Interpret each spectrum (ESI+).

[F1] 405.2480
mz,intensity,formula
85.0696,8,
97.0996,10,
125.0950,16,C8H13O+
139.0540,8,C11H7+
175.0721,7,
183.1082,8,
192.0678,7,
195.0642,9,C10H11O4+
217.1379,27,
218.1525,10,
227.1232,14,
228.1262,9,
245.1417,27,
273.2239,9,
313.2013,8,C17H29O5+
351.2126,8,
369.1329,6,
369.2251,34,C20H33O6+
370.2357,8,
387.2375,100,C20H35O7+
389.2408,12,
403.1895,8,
What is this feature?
Tentative composition C20H37O8+. This ion alone may not settle the call. RT 4.3 min.

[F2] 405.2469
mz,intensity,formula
97.0970,9,
99.0455,6,
125.0612,5,
125.0962,11,C8H13O+
163.0776,5,
171.1090,7,
173.0957,7,C12H13O+
189.1161,21,
217.1400,16,
218.1443,4,
227.1276,19,C12H19O4+
245.1376,23,C12H21O5+
246.1439,15,
263.1519,5,
277.1803,11,C17H25O3+
296.1898,5,
369.2286,15,C20H33O6+
369.2624,5,
387.2376,100,C20H35O7+
388.2037,7,
388.2424,10,
403.2245,6,
Best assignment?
Tentative composition C20H37O8+. RT 4.3 min.

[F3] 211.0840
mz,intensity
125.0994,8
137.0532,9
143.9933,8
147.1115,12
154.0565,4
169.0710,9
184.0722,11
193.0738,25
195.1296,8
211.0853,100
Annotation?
Mass differences fit H2O to 193.0738, HCN to 184.0722. Low-mass fragments fit 147.1115 C6H15N2O2+. Candidate ion formulas, none certain: C7H16ClN2O3+ (42% of fragment height). RT 4.4 min.

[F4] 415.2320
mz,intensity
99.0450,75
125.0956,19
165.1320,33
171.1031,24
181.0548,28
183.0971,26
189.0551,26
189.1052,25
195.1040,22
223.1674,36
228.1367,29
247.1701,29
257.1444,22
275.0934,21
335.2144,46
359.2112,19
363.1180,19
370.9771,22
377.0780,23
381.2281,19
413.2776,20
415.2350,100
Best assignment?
Composition C21H35O8+; not identified further. A better scan would help confirm this. Some main peaks are unassigned, so the spectrum may be mixed. RT 4.4 min.

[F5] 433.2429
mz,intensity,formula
95.0873,6,
171.0977,16,
172.1084,5,
181.0544,5,
181.1338,7,
188.0974,7,
189.1114,31,C9H17O4+
190.1128,5,
195.1032,7,
217.1459,6,
225.0727,6,
225.1077,5,
227.1273,53,C12H19O4+
228.1243,7,
245.1380,100,C12H21O5+
246.1425,19,
305.2112,6,C19H29O3+
397.2142,9,
413.1752,5,
415.2309,68,C21H35O8+
416.2333,10,
431.2151,6,
What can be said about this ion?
Tentative composition C21H37O9+. RT 4.4 min.

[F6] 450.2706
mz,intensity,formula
89.0560,6,
99.0487,8,
107.0840,5,
133.0823,5,
137.0598,10,C8H9O2+
143.1056,5,C8H15O2+
157.1011,5,C12H13+
187.1110,7,C13H15O+
189.1084,12,
225.1057,5,
227.1261,36,C12H19O4+
228.1284,10,
245.1371,43,C12H21O5+
307.1572,6,
379.2334,5,C18H35O8+
397.2424,18,C18H37O9+
415.2316,100,C21H35O8+
416.2402,16,C21H36O8+•
417.2313,11,
431.2019,5,
433.2393,8,C21H37O9+
448.2443,5,
Which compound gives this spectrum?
Tentative composition C21H40NO9+. RT 4.5 min.

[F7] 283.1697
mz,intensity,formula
107.0494,100,C7H7O+
109.0675,8,
147.0845,5,
178.0866,8,
181.0908,9,
181.1195,5,
183.0959,8,
189.1209,32,
221.1554,5,
225.1140,2,
229.0719,7,
265.1469,7,
265.1815,14,
266.3183,2,
267.1939,8,
281.1553,9,
283.1711,70,C19H23O2+ precursor
Annotation?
Tentative composition C19H23O2+. RT 4.5 min.

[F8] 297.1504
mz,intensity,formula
85.0628,8,
93.0696,4,C7H9+
107.0490,100,C7H7O+
107.0829,4,
108.0536,11,
109.0515,6,
133.0655,10,C9H9O+
159.1150,5,
183.1081,5,
199.0694,4,
213.0886,4,
215.0982,5,
228.8530,5,
235.2014,6,
242.2011,6,
257.2430,6,
265.0321,6,
270.1109,5,
279.1515,10,
295.1892,3,
297.1482,5,C19H21O3+ precursor
Best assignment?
Ion C19H21O3+, likely [M+H]+ of C19H20O3; structure open. A better scan would help confirm this. RT 4.5 min.
Ranked candidates for C19H20O3 [M+H]+: Platyphyllenone, O=C(C=CCCc1ccc(O)cc1)CCc1ccc(O)cc1 0.29; not listed 0.71

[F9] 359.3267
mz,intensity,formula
97.1000,1,
105.0701,2,
120.1026,2,
167.0657,2,
183.1742,1,
195.0974,1,
231.1160,1,
231.1411,1,
240.2316,100,C15H30NO+
241.2368,14,
242.2333,2,
268.1182,1,
278.1791,1,
301.1245,2,
324.0829,1,
341.1161,2,
344.2287,1,
357.1377,1,
359.3261,73,C20H43N2O3+ precursor
Which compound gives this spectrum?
Tentative composition C20H43N2O3+. A better scan would help confirm this. RT 4.6 min.

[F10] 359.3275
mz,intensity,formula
95.0897,3,
100.1125,2,
107.0867,1,
131.0507,2,
137.0992,1,
157.0979,1,
167.1033,2,
187.1485,1,
209.1509,2,
215.1040,1,
240.2314,100,C15H30NO+
241.2359,15,
242.2350,1,
254.1475,2,
292.1663,1,
323.2611,1,
326.2093,1,
329.1036,2,
343.2065,1,
357.0871,2,
359.3274,82,C20H43N2O3+ precursor
What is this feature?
Tentative composition C20H43N2O3+. A better scan would help confirm this. RT 4.6 min.

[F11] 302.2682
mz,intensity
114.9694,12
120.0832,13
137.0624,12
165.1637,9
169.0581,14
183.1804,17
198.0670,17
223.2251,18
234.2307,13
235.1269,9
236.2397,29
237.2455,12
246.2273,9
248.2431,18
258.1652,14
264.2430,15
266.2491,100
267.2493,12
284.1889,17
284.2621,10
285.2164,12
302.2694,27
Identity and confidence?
Tentative composition C17H36NO3+. Some main peaks are unassigned, so the spectrum may be mixed. RT 4.6 min.

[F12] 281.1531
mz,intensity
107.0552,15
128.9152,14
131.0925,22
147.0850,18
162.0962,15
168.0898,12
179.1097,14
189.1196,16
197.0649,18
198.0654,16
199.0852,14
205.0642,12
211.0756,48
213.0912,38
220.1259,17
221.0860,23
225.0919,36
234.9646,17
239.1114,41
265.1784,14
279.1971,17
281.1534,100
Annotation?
Ion C19H21O2+, likely [M+H]+ of C19H20O2; structure open. Some main peaks are unassigned, so the spectrum may be mixed. RT 4.6 min.

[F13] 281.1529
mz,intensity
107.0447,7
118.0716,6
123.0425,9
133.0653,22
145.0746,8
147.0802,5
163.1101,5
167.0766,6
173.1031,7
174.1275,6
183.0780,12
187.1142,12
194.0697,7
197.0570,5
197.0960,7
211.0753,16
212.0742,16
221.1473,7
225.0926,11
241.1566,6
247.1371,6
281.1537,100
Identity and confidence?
Tentative composition C19H21O2+. RT 4.7 min.

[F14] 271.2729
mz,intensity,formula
93.0690,6,C7H9+
125.0967,4,
154.8861,6,
167.1081,6,
173.0924,5,
183.1763,6,
240.2308,100,C15H30NO+
241.2357,6,
243.0206,4,
254.2461,9,C16H32NO+
261.0338,5,
269.2042,7,
271.2746,58,C16H35N2O+ precursor
Identity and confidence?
[M+H]+ of C16H34N2O; a weak lead is putrescine-C12:0, CCCCCCCCCCCC(=O)NCCCCN or something close to it. A better scan would help confirm this. RT 4.7 min.

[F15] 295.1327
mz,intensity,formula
95.0873,6,
153.0694,4,C12H9+
155.0868,5,
165.0701,12,C13H9+
166.0708,5,
171.1391,8,
183.0884,6,
184.0925,4,
194.0643,5,
198.0979,5,
203.0852,5,C16H11+
211.0740,100,C14H11O2+
212.0757,20,
217.0445,5,
219.0756,6,
225.0957,5,
237.0896,14,C16H13O2+
239.1855,5,
267.1936,5,
277.2137,8,
293.1935,5,
295.1328,32,C19H19O3+ precursor
What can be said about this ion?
Tentative composition C19H19O3+. A better scan would help confirm this. RT 4.7 min.

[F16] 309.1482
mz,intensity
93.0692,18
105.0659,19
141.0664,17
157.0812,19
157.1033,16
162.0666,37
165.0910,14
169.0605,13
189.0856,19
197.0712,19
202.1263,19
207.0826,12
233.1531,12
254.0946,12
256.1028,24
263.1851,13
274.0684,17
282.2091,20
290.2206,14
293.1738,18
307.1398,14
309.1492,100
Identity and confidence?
Tentative composition C20H21O3+. A better scan would help confirm this. Some main peaks are unassigned, so the spectrum may be mixed. RT 4.7 min.

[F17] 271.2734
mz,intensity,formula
154.0939,7,
179.0912,4,
184.1736,5,
189.1549,6,
201.1113,5,
208.2097,5,
217.1223,4,
221.1458,2,
240.2300,100,C15H30NO+
241.2363,13,
242.2439,5,
244.2251,2,
253.1762,4,
254.2549,16,
271.2748,89,C16H35N2O+ precursor
Identity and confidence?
[M+H]+ of C16H34N2O; a weak lead is putrescine-C12:0, CCCCCCCCCCCC(=O)NCCCCN or something close to it. A better scan would help confirm this. RT 4.7 min.

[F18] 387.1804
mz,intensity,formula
94.0764,2,
105.0702,100,C8H9+
106.0735,6,
111.0447,2,
119.0492,2,
121.0654,22,C8H9O+
122.0704,2,
127.0369,2,
129.0522,3,
147.0605,5,
159.0782,2,
169.1199,1,
173.1320,2,
195.1705,2,
245.9777,3,
267.1240,3,
268.1353,2,
275.1945,2,
278.1012,2,
351.2263,2,
385.2144,2,
387.1801,11,C22H27O6+ precursor
Identity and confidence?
Ion C22H27O6+, likely [M+H]+ of C22H26O6; structure open. RT 4.9 min.
Ranked candidates for C22H26O6 [M+H]+: Cc1ccc(C2OC3COC(c4ccc(C)cc4)OC3C(C(O)CO)O2)cc1 0.51; Cc1ccc(C2OCC(C3OC(c4ccc(C)cc4)OC3C(O)CO)O2)cc1 0.05; Cc1ccc(C2OCC(C(O)C(O)C3COC(c4ccc(C)cc4)O3)O2)cc1 0.04; not listed 0.40

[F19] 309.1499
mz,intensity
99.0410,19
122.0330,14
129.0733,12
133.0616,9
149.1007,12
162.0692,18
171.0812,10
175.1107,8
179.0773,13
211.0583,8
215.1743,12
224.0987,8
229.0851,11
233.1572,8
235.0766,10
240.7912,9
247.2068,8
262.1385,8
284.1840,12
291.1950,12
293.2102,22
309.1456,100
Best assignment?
Tentative composition C20H21O3+. A better scan would help confirm this. Some main peaks are unassigned, so the spectrum may be mixed. RT 4.9 min.

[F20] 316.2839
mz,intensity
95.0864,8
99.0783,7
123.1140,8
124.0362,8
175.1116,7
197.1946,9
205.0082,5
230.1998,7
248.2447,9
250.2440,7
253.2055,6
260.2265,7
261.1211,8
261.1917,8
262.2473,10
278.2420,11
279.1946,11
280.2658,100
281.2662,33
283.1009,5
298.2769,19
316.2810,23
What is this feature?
Composition C18H38NO3+; not identified further. RT 4.9 min.

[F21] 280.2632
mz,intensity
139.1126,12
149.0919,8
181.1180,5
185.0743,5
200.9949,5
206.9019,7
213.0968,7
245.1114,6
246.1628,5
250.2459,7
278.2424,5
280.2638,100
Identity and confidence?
Tentative composition C18H34NO+. RT 4.9 min.

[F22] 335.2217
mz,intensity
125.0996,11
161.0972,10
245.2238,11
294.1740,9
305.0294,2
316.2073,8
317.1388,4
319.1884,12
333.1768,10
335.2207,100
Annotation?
Tentative composition C20H31O4+. RT 4.9 min.

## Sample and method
Source: Homo sapiens
MS platform: maXis
Preparation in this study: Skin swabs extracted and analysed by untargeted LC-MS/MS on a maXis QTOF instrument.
Clinical group: healthy
Material: skin swab
Title: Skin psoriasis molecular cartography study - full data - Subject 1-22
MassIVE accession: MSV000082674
